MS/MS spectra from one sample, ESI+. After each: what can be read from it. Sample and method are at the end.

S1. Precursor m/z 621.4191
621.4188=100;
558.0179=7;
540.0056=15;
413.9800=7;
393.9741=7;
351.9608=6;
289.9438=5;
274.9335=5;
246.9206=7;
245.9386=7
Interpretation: The ion is C30H62NaO11+. Another ion of the same compound would help confirm this. tR 4.8 min.

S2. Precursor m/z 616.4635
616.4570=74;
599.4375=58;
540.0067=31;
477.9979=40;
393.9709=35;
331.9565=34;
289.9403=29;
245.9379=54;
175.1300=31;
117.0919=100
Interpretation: Precursor loses NH3 to 599.4375. Small ions: 117.0919 C6H13O2+. tR 4.8 min.

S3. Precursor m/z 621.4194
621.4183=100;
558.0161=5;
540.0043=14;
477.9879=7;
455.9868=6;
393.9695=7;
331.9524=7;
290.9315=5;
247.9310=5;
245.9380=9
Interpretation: The ion is C30H62NaO11+. Another ion of the same compound would help confirm this. tR 4.9 min.

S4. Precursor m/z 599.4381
599.4451=33;
532.5292=10;
350.2676=10;
349.2576=15 C18H37O6+;
291.2216=27;
233.1799=55;
175.1334=86 C9H19O3+;
117.0910=100 C6H13O2+;
115.0730=10;
99.0799=11 C6H11O+
Interpretation: [M+H]+ of C30H62O11; best candidate, uncertain: PPG (10), CC(O)COC(C)COC(C)COC(C)COC(C)COC(C)COC(C)COC(C)COC(C)COC(C)CO. tR 4.9 min.
Candidates for C30H62O11 [M+H]+, with the chance of each: PPG (10), CC(O)COC(C)COC(C)COC(C)COC(C)COC(C)COC(C)COC(C)COC(C)COC(C)CO: 0.62; CC(O)COC(C)COC(C)COC(C)COC(C)COCC(C)OCC(C)OCC(C)OCC(C)OCC(C)O: 0.17; none of these: 0.21

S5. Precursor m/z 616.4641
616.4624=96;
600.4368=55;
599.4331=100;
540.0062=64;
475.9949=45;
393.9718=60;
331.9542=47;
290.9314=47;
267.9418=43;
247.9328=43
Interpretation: Tentative composition C30H66NO11+. This scan alone may not settle the call. Much of the strong signal is not assigned to this ion. tR 4.9 min.

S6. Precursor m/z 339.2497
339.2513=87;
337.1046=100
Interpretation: Tentative composition C18H36NaO4+. This scan alone may not settle the call. tR 4.9 min.

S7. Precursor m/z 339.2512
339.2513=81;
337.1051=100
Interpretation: Tentative composition C18H36NaO4+. This scan alone may not settle the call. tR 4.9 min.

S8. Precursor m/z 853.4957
457.3696=39 C30H49O3+;
440.3622=14;
439.3555=39 C30H47O2+;
421.3559=15 C23H49O6+;
247.0807=100 C10H15O7+;
229.0745=12;
187.0602=36 C8H11O5+;
169.0498=52 C8H9O4+;
127.0406=12;
109.0272=14 C6H5O2+
Interpretation: C45H73O15+; most likely C45H72O15 as [M+H]+. No structure assigned. Class: Steroids and steroid derivatives. tR 5.1 min.

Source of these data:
Species: Homo sapiens
Acquired on: impact
Preparation in this study: Dry fecal swabs extracted with ethanol-water (9:1), internal standards sulfamethizole and sulfachloropyridazine; C18 reverse-phase UHPLC, Bruker Maxis Impact HD, ESI positive LC-MS/MS.
Study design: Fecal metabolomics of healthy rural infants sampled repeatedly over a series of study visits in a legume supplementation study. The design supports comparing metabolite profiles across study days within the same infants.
Sample metadata: extract: ethanol-water (9:1); time: day 24; clinical group: healthy; material: feces; method: C18 reverse phase, ESI positive, Maxis Impact HD
Project: Malawi Legume Study
